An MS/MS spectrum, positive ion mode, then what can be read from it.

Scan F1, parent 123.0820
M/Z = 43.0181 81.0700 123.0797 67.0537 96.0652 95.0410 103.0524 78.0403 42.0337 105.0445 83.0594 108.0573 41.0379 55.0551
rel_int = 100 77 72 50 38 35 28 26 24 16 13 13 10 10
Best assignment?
By mass alone: 81.0700 C6H9+, 55.0551 C4H7+, 43.0181 C2H3O+. No formula scored well. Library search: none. Eluted at 5282 s.

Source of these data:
Organism: Homo sapiens
Mass spectrometer: 6545 Q-TOF LC/MS
Study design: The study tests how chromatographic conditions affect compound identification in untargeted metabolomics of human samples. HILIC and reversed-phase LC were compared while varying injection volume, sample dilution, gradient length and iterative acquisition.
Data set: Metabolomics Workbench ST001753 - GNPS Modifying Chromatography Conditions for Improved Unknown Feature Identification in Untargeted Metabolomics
Keywords: GNPS
Repository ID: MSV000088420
